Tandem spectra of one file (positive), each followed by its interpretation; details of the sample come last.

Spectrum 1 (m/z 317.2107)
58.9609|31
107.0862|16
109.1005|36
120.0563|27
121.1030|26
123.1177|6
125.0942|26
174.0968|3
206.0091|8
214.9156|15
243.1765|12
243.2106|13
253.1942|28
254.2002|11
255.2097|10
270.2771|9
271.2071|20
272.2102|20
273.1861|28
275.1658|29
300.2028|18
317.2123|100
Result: Ion formula C20H29O3+; adduct and structure open. It comes off at 543 s.

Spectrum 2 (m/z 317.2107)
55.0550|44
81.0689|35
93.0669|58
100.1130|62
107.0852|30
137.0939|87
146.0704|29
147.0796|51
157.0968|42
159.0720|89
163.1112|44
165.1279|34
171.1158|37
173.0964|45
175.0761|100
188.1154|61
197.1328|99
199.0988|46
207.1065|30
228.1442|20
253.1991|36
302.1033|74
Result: Ion formula C20H29O3+; adduct and structure open. Much of the strong signal is not assigned to this ion. It comes off at 543 s.

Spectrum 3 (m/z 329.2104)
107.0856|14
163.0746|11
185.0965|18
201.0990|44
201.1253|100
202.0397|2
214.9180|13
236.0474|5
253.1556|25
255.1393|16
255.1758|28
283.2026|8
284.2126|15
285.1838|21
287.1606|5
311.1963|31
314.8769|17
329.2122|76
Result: Ion formula probably C21H29O3+. It comes off at 545 s.

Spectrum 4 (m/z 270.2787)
57.0702|71 C4H9+
58.0671|31
70.0650|12 C4H8N+
71.0852|3
78.0423|11
78.9817|14
84.0807|100 C5H10N+
93.0699|18 C7H9+
105.0702|15
115.0529|8
117.0695|24
119.0774|5
132.0895|15
139.0528|20
145.0620|4
157.0891|5
171.0847|3
171.1021|21
214.2588|4
Result: Ion formula probably C17H36NO+. Confidence 0.85. It comes off at 546 s.

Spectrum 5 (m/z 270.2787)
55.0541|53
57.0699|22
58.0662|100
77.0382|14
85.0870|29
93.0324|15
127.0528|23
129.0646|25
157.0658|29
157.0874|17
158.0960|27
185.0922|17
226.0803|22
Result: Ion formula C17H36NO+; adduct and structure open. A better scan would help confirm this. It comes off at 546 s.

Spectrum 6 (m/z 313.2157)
58.0648|12
95.0856|12 C7H11+
100.1124|10
102.0918|20
115.0752|10 C6H11O2+
145.1007|6 C11H13+
159.1191|5
173.1318|18 C13H17+
187.1121|100 C13H15O+
188.1125|6
197.1327|12 C15H17+
198.1346|17
205.1590|6 C14H21O+
211.1475|6 C16H19+
212.1525|8
220.1229|9
224.8972|6
225.1637|13 C17H21+ loss of C4H8O2
228.1819|15
251.1731|8
267.2134|12
269.1862|14
Result: Likely formula C21H28O2 ([M+H]+, ion C21H29O2+). Confidence 0.77. It comes off at 547 s.

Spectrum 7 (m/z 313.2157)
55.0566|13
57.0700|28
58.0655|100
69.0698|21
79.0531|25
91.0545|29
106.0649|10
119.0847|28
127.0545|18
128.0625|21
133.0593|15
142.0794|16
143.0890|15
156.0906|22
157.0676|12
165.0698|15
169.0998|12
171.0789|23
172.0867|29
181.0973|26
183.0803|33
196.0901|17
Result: Ion formula probably C21H29O2+. It comes off at 547 s.

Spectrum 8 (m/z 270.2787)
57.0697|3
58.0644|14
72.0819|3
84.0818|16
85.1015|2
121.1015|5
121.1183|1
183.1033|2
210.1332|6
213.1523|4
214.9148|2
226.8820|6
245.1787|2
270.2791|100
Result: Ion formula probably C17H36NO+. It comes off at 547 s.

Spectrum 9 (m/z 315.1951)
93.0693|29 C7H9+
94.0753|11
95.0856|23 C7H11+
102.0903|19
120.9859|12
125.0958|28 C8H13O+
148.1193|19
163.1118|20 C11H15O+
183.1148|13
187.1104|100 C13H15O+
191.0678|13
199.1116|46 C14H15O+
200.1155|25
215.1406|18
225.8739|20
227.1429|56 C16H19O+ loss of C4H8O2
242.2003|19
261.1454|13
269.1895|14 C19H25O+ loss of CH2O2
271.2080|21
272.2088|23
315.1943|73 C20H27O3+ precursor
Result: Tentatively CC(C)c1ccc2c(c1)C(=O)CC1C(C)(C(=O)O)CCCC21C or a related isomer (C20H26O3, [M+H]+). Class: Prenol lipids. Confidence 0.57. It comes off at 548 s.
Chance of each structure for C20H26O3 [M+H]+: CC(C)c1ccc2c(c1)C(=O)CC1C(C)(C(=O)O)CCCC21C, p=40% | CC(C)c1ccc2c(c1)C(=O)CC1C(C)(OC=O)CCCC21C, p=14% | not listed, p=46%

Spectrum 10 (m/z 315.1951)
58.0646|30
69.0694|37 C5H9+
79.0528|14
107.0493|29 C7H7O+
129.0680|18
131.0850|25 C10H11+
139.0771|19
143.0851|31 C11H11+
145.0635|38
147.1166|16 C11H15+
149.0993|15
171.0799|100 C12H11O+
171.1139|26
172.0901|17
181.1009|46 C14H13+
183.0791|21 C13H11O+
183.1105|16
185.0953|46 C13H13O+
187.1127|70
188.1105|17
209.1315|18 C16H17+
213.1268|47 C15H17O+
Result: Likely formula C20H26O3 ([M+H]+, ion C20H27O3+). Confidence 0.77. It comes off at 548 s.
Chance of each structure for C20H26O3 [M+H]+: CC(C)c1ccc2c(c1)C(=O)CC1C(C)(C(=O)O)CCCC21C, p=20% | CC(C)c1ccc2c(c1)C(=O)C(O)C1C(C)(C=O)CCCC21C, p=4% | not listed, p=76%

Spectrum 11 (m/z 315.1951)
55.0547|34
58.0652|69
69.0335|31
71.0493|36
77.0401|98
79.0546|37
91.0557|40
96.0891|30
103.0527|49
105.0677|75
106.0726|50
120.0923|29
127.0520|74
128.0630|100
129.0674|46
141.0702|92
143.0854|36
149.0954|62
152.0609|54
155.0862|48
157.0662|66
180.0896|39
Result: Ion formula C20H27O3+; adduct and structure open. It comes off at 548 s.

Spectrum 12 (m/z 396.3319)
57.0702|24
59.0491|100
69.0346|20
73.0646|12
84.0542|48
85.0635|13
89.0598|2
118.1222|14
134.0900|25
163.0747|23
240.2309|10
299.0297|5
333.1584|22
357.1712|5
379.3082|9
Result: Fragments with one fitting formula: 118.1222 C6H16NO+, 59.0491 C3H7O+, 57.0702 C4H9+. No formula scored well. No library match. It comes off at 549 s.

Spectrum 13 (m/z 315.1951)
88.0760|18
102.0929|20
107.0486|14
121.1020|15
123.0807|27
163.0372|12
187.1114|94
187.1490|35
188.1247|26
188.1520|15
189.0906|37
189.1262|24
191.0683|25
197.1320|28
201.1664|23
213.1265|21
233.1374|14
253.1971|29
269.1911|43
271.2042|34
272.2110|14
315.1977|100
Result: Losses from the precursor: CO2 to 271.2042, CH2O2 to 269.1911. Fragments with one fitting formula: 123.0807 C8H11O+, 121.1020 C9H13+, 88.0760 C4H10NO+. No formula scored well. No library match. It comes off at 549 s.

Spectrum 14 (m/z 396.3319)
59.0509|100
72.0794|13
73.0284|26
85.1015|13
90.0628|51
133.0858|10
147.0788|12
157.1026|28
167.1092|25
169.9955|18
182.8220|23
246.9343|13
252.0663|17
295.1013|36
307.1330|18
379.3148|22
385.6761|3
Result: Fragments with one fitting formula: 85.1015 C6H13+, 73.0284 C3H5O2+. No formula scored well. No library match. It comes off at 550 s.

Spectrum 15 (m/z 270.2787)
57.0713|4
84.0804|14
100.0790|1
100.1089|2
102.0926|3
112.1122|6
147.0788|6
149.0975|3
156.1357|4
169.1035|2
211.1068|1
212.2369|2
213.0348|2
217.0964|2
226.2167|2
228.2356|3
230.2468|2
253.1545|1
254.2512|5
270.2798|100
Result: Ion formula probably C17H36NO+. It comes off at 551 s.

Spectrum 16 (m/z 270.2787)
55.0556|27
56.9648|17
57.0333|6 C3H5O+
57.0569|9
57.0702|64 C4H9+
58.0657|100 C3H8N+
79.0553|3
81.0686|25
84.0810|63 C5H10N+
85.0642|27 C5H9O+
100.0758|26 C5H10NO+
116.9659|11
120.0812|37
130.0770|5
145.1003|29
150.0996|33
193.8718|9
199.1140|17
209.1387|11
Result: Ion formula probably C17H36NO+. Confidence 0.79. It comes off at 551 s.

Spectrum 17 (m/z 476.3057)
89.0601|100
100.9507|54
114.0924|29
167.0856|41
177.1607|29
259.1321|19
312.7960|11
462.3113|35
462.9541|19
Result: [M+NH4]+ of C20H42O11, probably decaethylene glycol, OCCOCCOCCOCCOCCOCCOCCOCCOCCOCCO. It comes off at 552 s.

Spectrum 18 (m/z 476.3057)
59.0497|100 C3H7O+
89.0587|94 C4H9O2+
163.0221|45
204.0650|3
463.2458|19
Result: Likely decaethylene glycol, OCCOCCOCCOCCOCCOCCOCCOCCOCCOCCO or a close isomer (C20H42O11, [M+NH4]+). Confidence 0.72. It comes off at 552 s.
Chance of each structure for C20H42O11 [M+NH4]+: decaethylene glycol, OCCOCCOCCOCCOCCOCCOCCOCCOCCOCCO, p=38% | CCOC(O)COCCOCCOCCOCCOCCOCCOCCOCCO, p=7% | COC(COCCOCCOCCOCCOCCOCCOCCOCCO)OC, p=4% | not listed, p=51%

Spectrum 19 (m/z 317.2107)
58.0659|100
79.0551|50 C6H7+
93.0334|56 C6H5O+
95.0863|19 C7H11+
103.0532|36 C8H7+
105.0709|61
109.0629|32
121.1018|25 C9H13+
133.1012|36 C10H13+
145.0303|25
145.1011|26 C11H13+
148.1223|46
158.1109|18
161.0953|58 C11H13O+
161.1309|24
161.1485|22
172.1152|36
173.1318|18 C13H17+
185.1335|15
190.1218|15
197.1328|52 C15H17+
253.1936|25 C19H25+ loss of CH2O2 + H2O
Result: Likely formula C20H28O3 ([M+H]+, ion C20H29O3+). Confidence 0.90. It comes off at 552 s.
Chance of each structure for C20H28O3 [M+H]+: Gestronol, CC(=O)C1(O)CCC2C3CCC4=CC(=O)CCC4C3CCC21C, p=46% | CC1(O)CCC2C3CCC4=CC(=O)CCC4(C)C34OC4CC21C, p=8% | CC12CCC3C(CC=C4CC(OC=O)CCC43C)C1CCC2=O, p=4% | not listed, p=42%

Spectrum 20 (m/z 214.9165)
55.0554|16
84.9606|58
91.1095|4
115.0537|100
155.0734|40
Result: Reads as inorganic or metal-containing ion. A better scan would help confirm this. Confidence 0.78. It comes off at 552 s.

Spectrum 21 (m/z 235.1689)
57.0700|100 C4H9+
58.0723|21
60.0436|18
72.9337|3
91.0540|18 C7H7+
95.0483|13 C6H7O+
107.0485|13 C7H7O+
159.0800|14
Result: [M+H]+ of C15H22O2; best candidate, uncertain: 3,5-Ditert-butyl-4-hydroxybenzaldehyde, CC(C)(C)c1cc(C=O)cc(C(C)(C)C)c1O. Confidence 0.56. It comes off at 553 s.
Chance of each structure for C15H22O2 [M+H]+: 3,5-Ditert-butyl-4-hydroxybenzaldehyde, CC(C)(C)c1cc(C=O)cc(C(C)(C)C)c1O, p=56% | 3,5-Di-tert-butylsalicylaldehyde, CC(C)(C)c1cc(C=O)c(O)c(C(C)(C)C)c1, p=36% | not listed, p=8%

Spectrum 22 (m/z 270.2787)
56.0496|19 C3H6N+
57.0694|60 C4H9+
58.0647|100 C3H8N+
72.0797|11 C4H10N+
79.0536|20 C6H7+
83.0851|27 C6H11+
84.0797|57 C5H10N+
85.0842|25
105.0668|24
105.0875|2
158.0951|12
168.8727|20
169.1017|13
180.0786|7
187.1143|18
197.1272|5
213.1117|12
238.8374|5
240.1385|5
251.9662|7
Result: Ion formula probably C17H36NO+. Confidence 0.82. It comes off at 553 s.

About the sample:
Mass spectrometer: 6545 Q-TOF LC/MS
Run type: blank
Title: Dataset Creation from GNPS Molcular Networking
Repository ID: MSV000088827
